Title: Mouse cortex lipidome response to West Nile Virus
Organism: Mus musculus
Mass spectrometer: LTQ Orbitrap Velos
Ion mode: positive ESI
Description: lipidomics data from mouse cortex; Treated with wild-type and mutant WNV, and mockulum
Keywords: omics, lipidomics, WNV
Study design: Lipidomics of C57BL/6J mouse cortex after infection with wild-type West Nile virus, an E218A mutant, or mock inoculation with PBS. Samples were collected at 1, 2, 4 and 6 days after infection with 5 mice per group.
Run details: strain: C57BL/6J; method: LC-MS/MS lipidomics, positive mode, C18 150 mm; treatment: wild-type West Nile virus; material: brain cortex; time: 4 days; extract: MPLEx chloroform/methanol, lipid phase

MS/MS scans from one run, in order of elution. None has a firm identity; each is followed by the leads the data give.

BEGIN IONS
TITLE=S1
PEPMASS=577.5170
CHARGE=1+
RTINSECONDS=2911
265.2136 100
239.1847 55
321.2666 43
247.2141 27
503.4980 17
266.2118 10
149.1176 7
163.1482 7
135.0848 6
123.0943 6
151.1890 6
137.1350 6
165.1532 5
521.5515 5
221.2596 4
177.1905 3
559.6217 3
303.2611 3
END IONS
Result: Ion formula C37H69O4+; adduct and structure open. A better scan would help confirm this.

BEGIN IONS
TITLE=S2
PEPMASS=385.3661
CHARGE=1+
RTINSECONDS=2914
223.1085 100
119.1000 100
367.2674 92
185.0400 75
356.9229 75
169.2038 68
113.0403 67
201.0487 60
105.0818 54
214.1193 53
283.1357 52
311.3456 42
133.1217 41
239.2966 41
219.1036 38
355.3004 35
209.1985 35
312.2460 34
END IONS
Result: Tentative composition C24H49O3+. A better scan would help confirm this. Much of the strong signal is not assigned to this ion.

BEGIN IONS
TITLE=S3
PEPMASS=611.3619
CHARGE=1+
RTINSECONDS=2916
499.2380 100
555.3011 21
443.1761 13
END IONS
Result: Tentative composition C40H52O3P+.
Assigned peaks: 555.3011 C36H44O3P+ (C4H8 lost); 499.2380 C32H36O3P+; 443.1761 C28H28O3P+
Ranked candidates for C40H51O3P [M+H]+: CC(C)(C)c1ccc(OP(Oc2ccc(-c3ccccc3)cc2)Oc2ccc(C(C)(C)C)cc2C(C)(C)C)c(C(C)(C)C)c1 (in silico) 0.10; something else 0.90

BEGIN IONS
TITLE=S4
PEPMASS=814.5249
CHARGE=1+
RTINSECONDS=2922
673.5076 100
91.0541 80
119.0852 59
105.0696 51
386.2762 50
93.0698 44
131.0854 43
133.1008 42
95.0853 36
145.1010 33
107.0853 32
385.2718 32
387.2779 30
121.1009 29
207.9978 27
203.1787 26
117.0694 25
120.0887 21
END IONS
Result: Tentative composition C47H75NO8P+. What was isolated is the M+2 isotope of that ion.

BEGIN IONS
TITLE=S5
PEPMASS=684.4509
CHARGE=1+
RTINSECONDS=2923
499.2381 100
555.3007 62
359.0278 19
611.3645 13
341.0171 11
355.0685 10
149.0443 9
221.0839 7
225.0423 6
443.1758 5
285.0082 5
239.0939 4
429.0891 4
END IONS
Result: Reads as siloxane background ion.

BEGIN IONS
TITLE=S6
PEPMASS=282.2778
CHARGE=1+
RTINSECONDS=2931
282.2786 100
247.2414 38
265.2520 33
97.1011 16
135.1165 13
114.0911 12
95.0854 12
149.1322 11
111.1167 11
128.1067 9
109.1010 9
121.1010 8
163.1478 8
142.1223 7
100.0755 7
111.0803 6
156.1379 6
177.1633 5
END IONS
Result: A weak lead: FA 18:1 amide, C18H35NO, [M+H]+.
Assigned peaks: 282.2786 C18H36NO+ precursor; 265.2520 C18H33O+ (NH3 lost); 247.2414 C18H31+ (H2O + NH3 lost); 156.1379 C9H18NO+; 149.1322 C11H17+; 142.1223 C8H16NO+; 135.1165 C10H15+; 128.1067 C7H14NO+; 121.1010 C9H13+; 114.0911 C6H12NO+; 111.1167 C8H15+; 111.0803 C7H11O+; 109.1010 C8H13+; 100.0755 C5H10NO+; 97.1011 C7H13+; 95.0854 C7H11+

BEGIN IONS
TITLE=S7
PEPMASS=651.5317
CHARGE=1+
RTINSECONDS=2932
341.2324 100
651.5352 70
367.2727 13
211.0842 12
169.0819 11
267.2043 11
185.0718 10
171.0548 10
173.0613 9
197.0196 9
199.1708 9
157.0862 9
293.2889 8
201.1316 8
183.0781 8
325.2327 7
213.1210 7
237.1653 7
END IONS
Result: Ion formula C43H71O4+; adduct and structure open. A better scan would help confirm this. Much of the strong signal is not assigned to this ion.

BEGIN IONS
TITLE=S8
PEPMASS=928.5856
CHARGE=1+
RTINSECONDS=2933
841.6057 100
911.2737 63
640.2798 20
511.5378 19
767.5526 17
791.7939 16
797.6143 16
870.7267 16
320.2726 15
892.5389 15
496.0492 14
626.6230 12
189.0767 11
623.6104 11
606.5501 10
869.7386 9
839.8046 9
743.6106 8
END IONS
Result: Tentative composition C49H87NO13P+.

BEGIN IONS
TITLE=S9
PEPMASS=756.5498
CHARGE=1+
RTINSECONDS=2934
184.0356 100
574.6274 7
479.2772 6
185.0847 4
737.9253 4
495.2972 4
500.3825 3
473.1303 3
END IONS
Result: Likely the lipid PC 34:3 (C42H78NO8P, [M+H]+).
Assigned peaks: 479.2772 C23H44O8P+; 184.0356 C4H11NO5P+

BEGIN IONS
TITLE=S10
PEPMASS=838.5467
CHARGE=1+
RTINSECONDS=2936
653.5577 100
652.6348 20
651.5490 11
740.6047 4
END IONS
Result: A weak lead: PS 40:6, C46H78NO10P, [M+H]+. What was isolated is the M+2 isotope of that ion.

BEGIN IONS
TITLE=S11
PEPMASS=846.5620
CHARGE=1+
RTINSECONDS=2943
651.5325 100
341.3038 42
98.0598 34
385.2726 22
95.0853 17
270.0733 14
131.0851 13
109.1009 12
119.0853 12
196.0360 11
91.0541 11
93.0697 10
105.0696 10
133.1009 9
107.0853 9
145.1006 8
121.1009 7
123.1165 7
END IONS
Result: Low-mass fragments fit 145.1006 C11H13+, 133.1009 C10H13+, 131.0851 C10H11+, 123.1165 C9H15+, 121.1009 C9H13+, 119.0853 C9H11+, 109.1009 C8H13+, 107.0853 C8H11+, 105.0696 C8H9+, 98.0598 C5H8NO+, 95.0853 C7H11+, 93.0697 C7H9+, 91.0541 C7H7+.

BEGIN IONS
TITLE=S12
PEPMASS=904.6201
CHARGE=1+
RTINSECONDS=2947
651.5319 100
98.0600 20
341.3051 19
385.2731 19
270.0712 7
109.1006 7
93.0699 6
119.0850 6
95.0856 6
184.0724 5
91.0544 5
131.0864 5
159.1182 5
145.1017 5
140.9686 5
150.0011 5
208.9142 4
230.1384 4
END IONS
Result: Low-mass fragments fit 119.0850 C9H11+, 109.1006 C8H13+, 98.0600 C5H8NO+, 95.0856 C7H11+, 93.0699 C7H9+, 91.0544 C7H7+.

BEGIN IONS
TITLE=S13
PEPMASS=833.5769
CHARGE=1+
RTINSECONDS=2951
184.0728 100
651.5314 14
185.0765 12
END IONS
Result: A weak lead: PE 42:8, C47H78NO8P, [M+NH4]+. A better scan would help confirm this.
Assigned peaks: 184.0728 C5H15NO4P+

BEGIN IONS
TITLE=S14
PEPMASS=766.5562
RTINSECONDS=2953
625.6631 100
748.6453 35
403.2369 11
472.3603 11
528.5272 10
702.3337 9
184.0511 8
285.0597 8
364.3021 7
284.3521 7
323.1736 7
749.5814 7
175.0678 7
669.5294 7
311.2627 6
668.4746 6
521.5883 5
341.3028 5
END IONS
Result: Tentative composition C40H81NO10P+. Much of the strong signal is not assigned to this ion.

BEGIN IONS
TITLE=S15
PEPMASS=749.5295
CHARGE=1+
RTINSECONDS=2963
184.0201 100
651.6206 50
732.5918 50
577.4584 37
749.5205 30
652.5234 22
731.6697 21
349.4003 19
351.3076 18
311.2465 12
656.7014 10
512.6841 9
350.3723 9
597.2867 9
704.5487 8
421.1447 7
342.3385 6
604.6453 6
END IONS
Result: Tentative composition C40H78O10P+.

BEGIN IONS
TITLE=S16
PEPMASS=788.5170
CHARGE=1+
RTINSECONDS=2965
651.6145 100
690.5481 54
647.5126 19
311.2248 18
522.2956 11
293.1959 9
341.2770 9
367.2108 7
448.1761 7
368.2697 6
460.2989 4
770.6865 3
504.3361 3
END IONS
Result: Tentative composition C43H76NNaO8P+.

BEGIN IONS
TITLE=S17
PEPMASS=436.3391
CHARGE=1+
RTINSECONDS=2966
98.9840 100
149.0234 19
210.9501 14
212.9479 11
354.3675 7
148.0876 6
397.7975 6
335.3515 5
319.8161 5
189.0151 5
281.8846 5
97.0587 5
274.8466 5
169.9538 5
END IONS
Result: Tentative composition C26H46NO4+. Much of the strong signal is not assigned to this ion.

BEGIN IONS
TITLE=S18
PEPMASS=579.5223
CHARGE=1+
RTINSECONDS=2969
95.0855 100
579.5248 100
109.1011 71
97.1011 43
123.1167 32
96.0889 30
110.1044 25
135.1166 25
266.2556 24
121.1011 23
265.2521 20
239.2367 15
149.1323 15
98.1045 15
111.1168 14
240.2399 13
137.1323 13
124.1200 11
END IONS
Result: Low-mass fragments fit 149.1323 C11H17+, 137.1323 C10H17+, 135.1166 C10H15+, 123.1167 C9H15+, 121.1011 C9H13+, 111.1168 C8H15+, 109.1011 C8H13+, 97.1011 C7H13+, 95.0855 C7H11+. Formula candidates: C39H67N2O+ (score 0.13, explains 66%).

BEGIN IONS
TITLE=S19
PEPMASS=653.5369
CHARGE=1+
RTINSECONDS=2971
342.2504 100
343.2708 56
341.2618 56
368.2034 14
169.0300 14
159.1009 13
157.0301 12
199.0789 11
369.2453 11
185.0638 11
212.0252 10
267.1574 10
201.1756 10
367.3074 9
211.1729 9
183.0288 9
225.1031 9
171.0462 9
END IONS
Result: Tentative composition C43H71O4+. What was isolated is the M+2 isotope of that ion.

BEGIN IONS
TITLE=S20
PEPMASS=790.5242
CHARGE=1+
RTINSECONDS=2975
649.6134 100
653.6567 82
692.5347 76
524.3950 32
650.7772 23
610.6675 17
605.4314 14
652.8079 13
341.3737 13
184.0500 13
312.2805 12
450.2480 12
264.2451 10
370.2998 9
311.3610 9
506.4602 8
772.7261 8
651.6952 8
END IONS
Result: Tentative composition C45H75NO8P+. What was isolated is the M+2 isotope of that ion.

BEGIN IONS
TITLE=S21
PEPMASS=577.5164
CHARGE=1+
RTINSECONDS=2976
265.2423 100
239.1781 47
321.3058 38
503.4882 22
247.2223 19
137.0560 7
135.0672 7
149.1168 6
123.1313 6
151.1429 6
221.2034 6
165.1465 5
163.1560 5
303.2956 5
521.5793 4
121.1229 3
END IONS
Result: Ion formula C37H69O4+; adduct and structure open. A better scan would help confirm this.

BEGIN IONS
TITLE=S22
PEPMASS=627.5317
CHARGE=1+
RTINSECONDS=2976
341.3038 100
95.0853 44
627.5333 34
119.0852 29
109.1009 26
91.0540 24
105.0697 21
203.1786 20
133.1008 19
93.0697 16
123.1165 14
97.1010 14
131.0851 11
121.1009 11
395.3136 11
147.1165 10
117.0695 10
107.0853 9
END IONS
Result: Tentative composition C41H71O4+.
Assigned peaks: 627.5333 C41H71O4+ precursor; 395.3136 C24H43O4+; 341.3038 C21H41O3+; 203.1786 C15H23+; 147.1165 C11H15+; 133.1008 C10H13+; 131.0851 C10H11+; 123.1165 C9H15+; 121.1009 C9H13+; 119.0852 C9H11+; 117.0695 C9H9+; 109.1009 C8H13+; 107.0853 C8H11+; 105.0697 C8H9+; 97.1010 C7H13+; 95.0853 C7H11+; 93.0697 C7H9+; 91.0540 C7H7+

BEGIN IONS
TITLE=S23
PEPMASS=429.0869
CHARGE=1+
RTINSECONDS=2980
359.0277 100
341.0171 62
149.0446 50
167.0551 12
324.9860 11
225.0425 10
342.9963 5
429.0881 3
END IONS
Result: Reads as siloxane background ion.

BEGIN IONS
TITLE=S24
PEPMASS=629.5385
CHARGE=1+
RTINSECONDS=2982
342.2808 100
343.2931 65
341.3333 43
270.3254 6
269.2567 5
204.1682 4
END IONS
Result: Tentative composition C41H71O4+. What was isolated is the M+2 isotope of that ion.

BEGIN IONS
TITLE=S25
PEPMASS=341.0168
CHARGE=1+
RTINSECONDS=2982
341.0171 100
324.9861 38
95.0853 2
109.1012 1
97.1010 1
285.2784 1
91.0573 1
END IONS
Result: Formula candidates: C10H15O9P2+ (score 0.56, explains 75%). Top candidate: [M+H]+ of C10H14O9P2. Under C10H15O9P2+: assigned ions: 324.9861 C9H11O9P2+, 95.0853 C7H11+.
